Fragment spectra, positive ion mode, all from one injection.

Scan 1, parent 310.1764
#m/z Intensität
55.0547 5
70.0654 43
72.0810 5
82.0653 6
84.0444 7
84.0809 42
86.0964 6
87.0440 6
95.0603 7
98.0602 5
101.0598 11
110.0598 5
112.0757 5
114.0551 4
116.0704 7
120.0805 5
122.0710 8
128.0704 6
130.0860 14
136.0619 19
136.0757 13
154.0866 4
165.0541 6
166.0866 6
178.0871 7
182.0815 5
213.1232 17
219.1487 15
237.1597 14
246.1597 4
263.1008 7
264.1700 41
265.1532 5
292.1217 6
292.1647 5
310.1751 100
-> Losses from the precursor: CH2O2 to 264.1700, CH2O2 + H2O to 246.1597. C15H24N3O4+; most likely C15H23N3O4 as [M+H]+. No structure assigned. Estimated probability 0.80. tR 0.5 min.
Candidates for C15H23N3O4 [M+H]+, with the chance of each: Pro-Pro-Pro, O=C(O)C1CCCN1C(=O)C1CCCN1C(=O)C1CCCN1, p=0.48; none of these, p=0.52

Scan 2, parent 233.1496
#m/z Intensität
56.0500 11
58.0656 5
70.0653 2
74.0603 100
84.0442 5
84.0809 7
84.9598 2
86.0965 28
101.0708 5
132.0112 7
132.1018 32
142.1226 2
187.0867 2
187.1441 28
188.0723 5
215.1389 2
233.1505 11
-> Losses from the precursor: CH2O2 to 187.1441. C10H21N2O4+; most likely C10H20N2O4 as [M+H]+. No structure assigned. Class: Carboxylic acids and derivatives. Estimated probability 0.97. tR 0.5 min.
Candidates for C10H20N2O4 [M+H]+, with the chance of each: Threonylleucine, CC(C)CC(NC(=O)C(N)C(C)O)C(=O)O, p=0.30; Thr-Ile, CCC(C)C(NC(=O)C(N)C(C)O)C(=O)O, p=0.10; none of these, p=0.60

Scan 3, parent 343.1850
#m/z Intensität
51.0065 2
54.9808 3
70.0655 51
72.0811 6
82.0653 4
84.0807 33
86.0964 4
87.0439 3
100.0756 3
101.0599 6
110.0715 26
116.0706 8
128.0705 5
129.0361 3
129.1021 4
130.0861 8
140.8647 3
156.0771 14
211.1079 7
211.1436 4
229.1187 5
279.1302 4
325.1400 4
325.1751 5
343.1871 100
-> By mass alone: 130.0861 C6H12NO2+, 128.0705 C6H10NO2+, 116.0706 C5H10NO2+, 110.0715 C5H8N3+, 101.0599 C5H9O2+, 84.0807 C5H10N+, 72.0811 C4H10N+, 70.0655 C4H8N+. No formula scored well. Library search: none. tR 0.5 min.

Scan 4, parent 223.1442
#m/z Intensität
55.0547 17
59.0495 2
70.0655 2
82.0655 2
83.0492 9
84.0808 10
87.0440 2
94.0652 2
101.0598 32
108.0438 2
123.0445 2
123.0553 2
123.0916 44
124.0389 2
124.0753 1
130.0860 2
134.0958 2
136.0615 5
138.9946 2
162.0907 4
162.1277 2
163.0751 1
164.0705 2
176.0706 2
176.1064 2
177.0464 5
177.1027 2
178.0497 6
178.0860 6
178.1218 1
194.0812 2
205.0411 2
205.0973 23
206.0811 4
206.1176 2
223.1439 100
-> Losses from the precursor: C2H7N to 178.0860. Assigned ions: 123.0916 C7H11N2+, 101.0598 C5H9O2+, 55.0547 C4H7+. Tentative composition C12H19N2O2+. Estimated probability 0.64. tR 0.5 min.

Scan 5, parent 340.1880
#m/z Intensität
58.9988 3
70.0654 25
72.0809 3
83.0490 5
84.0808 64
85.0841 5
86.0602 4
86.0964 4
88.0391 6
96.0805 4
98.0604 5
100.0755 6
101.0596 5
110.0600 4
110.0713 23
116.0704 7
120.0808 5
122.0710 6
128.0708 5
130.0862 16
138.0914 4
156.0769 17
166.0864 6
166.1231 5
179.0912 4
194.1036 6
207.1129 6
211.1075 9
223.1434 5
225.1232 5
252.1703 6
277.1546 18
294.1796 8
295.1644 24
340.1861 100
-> Tentative composition C16H26N3O5+. Estimated probability 0.78. tR 0.5 min.

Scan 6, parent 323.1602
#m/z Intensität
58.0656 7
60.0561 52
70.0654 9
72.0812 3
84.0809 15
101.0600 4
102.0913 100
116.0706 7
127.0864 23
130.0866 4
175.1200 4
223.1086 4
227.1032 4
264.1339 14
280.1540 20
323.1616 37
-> Losses from the precursor: HNCO to 280.1540. By mass alone: 127.0864 C6H11N2O+, 116.0706 C5H10NO2+, 102.0913 C5H12NO+, 84.0809 C5H10N+, 70.0654 C4H8N+, 58.0656 C3H8N+. No formula scored well. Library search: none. tR 0.5 min.

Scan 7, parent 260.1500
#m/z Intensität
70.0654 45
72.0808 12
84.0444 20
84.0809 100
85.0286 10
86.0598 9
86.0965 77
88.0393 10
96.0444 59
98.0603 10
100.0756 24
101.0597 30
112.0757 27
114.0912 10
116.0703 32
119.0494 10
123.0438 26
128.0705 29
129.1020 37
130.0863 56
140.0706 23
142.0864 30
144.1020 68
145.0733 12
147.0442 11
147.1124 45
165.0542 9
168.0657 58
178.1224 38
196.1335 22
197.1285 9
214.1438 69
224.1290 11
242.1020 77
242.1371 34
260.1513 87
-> Losses from the precursor: 2 H2O to 224.1290, CH2O2 to 214.1438, CH2O2 + H2O to 196.1335, C6H10O4 to 114.0912. By mass alone: 144.1020 C7H14NO2+, 130.0863 C6H12NO2+, 116.0703 C5H10NO2+, 101.0597 C5H9O2+, 96.0444 C5H6NO+, 86.0965 C5H12N+, 84.0809 C5H10N+, 70.0654 C4H8N+. No formula scored well. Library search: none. tR 0.5 min.

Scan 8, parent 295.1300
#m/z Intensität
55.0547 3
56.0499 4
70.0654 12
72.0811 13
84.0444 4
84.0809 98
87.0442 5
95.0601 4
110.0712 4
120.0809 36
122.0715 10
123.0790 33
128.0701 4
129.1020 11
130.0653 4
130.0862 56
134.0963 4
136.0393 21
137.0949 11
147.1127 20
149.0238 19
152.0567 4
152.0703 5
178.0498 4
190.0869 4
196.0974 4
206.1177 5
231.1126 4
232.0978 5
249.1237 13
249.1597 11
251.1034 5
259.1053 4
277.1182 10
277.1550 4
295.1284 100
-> Losses from the precursor: CH2O2 to 249.1237. C14H19N2O5+; most likely C14H18N2O5 as [M+H]+. No structure assigned. Estimated probability 0.75. tR 0.5 min.

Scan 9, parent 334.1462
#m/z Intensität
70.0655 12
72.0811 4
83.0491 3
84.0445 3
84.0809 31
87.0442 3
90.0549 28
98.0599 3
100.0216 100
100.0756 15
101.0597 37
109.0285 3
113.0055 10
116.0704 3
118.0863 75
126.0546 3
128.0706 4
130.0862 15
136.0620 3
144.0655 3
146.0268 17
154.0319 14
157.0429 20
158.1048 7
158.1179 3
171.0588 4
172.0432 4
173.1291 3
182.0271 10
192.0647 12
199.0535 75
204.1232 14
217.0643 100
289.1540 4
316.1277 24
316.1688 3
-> By mass alone: 130.0862 C6H12NO2+, 118.0863 C5H12NO2+, 101.0597 C5H9O2+, 100.0756 C5H10NO+, 90.0549 C3H8NO2+, 84.0809 C5H10N+, 70.0655 C4H8N+. No formula scored well. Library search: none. tR 0.5 min.

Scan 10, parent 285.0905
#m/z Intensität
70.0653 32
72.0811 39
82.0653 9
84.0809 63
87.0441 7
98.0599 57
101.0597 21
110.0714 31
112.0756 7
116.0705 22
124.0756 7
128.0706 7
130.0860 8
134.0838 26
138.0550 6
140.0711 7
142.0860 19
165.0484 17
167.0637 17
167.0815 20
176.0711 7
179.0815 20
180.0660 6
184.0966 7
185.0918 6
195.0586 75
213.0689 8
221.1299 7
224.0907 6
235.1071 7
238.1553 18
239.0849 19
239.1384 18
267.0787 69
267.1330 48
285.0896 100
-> Losses from the precursor: CH2O2 to 239.0849. Ranked ion formulas (unconfirmed): C12H17N2O4S+ (score 0.82, explains 81%). The first would be C12H16N2O4S as [M+H]+. If C12H17N2O4S+: fragments: 267.0787 C12H15N2O3S+, 195.0586 C9H11N2OS+. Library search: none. tR 0.5 min.

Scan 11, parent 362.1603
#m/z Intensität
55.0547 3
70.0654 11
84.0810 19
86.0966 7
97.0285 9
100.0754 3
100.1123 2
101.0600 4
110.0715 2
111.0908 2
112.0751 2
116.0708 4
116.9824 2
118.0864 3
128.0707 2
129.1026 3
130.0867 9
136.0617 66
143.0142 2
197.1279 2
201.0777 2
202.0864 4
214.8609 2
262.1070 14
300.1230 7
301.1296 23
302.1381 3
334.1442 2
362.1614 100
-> By mass alone: 136.0617 C5H6N5+, 130.0867 C6H12NO2+, 116.0708 C5H10NO2+, 101.0600 C5H9O2+, 97.0285 C5H5O2+, 86.0966 C5H12N+, 84.0810 C5H10N+, 70.0654 C4H8N+. No formula scored well. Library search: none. tR 0.5 min.

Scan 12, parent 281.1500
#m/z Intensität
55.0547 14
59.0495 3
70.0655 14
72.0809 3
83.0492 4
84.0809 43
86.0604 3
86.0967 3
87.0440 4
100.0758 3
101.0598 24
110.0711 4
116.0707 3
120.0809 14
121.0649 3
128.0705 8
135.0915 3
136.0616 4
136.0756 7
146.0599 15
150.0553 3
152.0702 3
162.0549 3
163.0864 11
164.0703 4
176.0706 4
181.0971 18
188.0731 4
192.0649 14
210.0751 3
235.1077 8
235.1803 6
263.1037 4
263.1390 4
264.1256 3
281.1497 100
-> Losses from the precursor: C2H6O to 235.1077. The ion is C14H21N2O4+. This scan alone may not settle the call. Estimated probability 0.91. tR 0.5 min.
Candidates, with the chance of each: C[N+](C)(C)CC(=O)NC(Cc1ccc(O)cc1)C(=O)O as [M]+, p=0.30; Val-Tyr, CC(C)C(N)C(=O)NC(Cc1ccc(O)cc1)C(=O)O as [M+H]+, p=0.08; none of these, p=0.62

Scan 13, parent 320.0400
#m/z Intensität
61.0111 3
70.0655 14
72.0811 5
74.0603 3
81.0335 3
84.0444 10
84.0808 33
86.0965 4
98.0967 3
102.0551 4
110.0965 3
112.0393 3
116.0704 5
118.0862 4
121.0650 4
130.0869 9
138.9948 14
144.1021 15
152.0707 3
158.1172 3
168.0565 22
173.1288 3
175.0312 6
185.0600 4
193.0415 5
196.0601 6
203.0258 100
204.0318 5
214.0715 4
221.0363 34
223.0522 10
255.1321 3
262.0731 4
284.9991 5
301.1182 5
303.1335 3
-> By mass alone: 84.0808 C5H10N+, 84.0444 C4H6NO+, 70.0655 C4H8N+. No formula scored well. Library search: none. tR 0.5 min.

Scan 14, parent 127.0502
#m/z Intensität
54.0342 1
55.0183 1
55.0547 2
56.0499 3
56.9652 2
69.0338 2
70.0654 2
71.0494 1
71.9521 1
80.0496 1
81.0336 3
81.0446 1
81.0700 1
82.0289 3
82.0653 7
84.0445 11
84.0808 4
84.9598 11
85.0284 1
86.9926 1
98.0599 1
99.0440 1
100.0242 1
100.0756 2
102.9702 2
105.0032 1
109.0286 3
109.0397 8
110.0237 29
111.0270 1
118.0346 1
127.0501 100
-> Losses from the precursor: NH3 to 110.0237, H2O to 109.0397, HNCO to 84.0445, CH3NO to 82.0289. [M+H]+ of C5H6N2O2, probably Thymine, Cc1cnc(O)nc1O. Class: Diazines. Estimated probability 0.80. tR 0.5 min.
Candidates for C5H6N2O2 [M+H]+, with the chance of each: Thymine, Cc1cnc(O)nc1O, p=0.80; 5-methyl-1,2-dihydropyridazine-3,4-dione, Cc1c[nH][nH]c(=O)c1=O, p=0.03; none of these, p=0.17

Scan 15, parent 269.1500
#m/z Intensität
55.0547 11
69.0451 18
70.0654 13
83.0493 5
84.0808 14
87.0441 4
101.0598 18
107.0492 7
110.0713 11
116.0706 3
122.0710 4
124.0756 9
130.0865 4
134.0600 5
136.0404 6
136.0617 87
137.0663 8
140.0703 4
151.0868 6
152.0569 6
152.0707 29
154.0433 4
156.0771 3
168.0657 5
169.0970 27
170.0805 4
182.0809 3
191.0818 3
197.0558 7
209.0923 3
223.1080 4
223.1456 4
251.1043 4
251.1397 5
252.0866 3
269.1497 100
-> C13H21N2O4+; most likely C13H20N2O4 as [M+H]+. No structure assigned. This scan alone may not settle the call. Estimated probability 0.71. tR 0.5 min.
Candidates for C13H20N2O4 [M+H]+, with the chance of each: Cc1ncc(CO)c(CNC(C(=O)O)C(C)C)c1O, p=0.34; none of these, p=0.66

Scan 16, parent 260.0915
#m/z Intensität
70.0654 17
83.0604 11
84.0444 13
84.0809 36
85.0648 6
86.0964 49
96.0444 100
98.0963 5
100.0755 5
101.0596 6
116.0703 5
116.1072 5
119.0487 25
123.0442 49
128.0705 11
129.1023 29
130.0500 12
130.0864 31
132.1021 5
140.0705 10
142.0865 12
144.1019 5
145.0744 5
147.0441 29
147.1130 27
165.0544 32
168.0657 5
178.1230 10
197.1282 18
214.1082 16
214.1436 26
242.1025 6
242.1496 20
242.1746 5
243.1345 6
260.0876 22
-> Tentative composition C14H14NO4+. Estimated probability 0.56. tR 0.5 min.
Candidates for C14H14NO4 [M]+, with the chance of each: O=C(O)C(Cc1ccc(O)cc1)[n+]1cccc(O)c1 (in silico), p=0.12; none of these, p=0.88

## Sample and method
Source: Mus musculus
Instrument: Q Exactive
Extract: methanol-water (1:1)
Method: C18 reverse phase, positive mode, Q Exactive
Latitude and longitude as deposited: 42.06 N, 87.67 W
Treatment: BBS (control)
Strain: C57BL/6N
Time: surgery
Sleep: ad libitum
Material: stool
Project: ONR Primary - Stool
MassIVE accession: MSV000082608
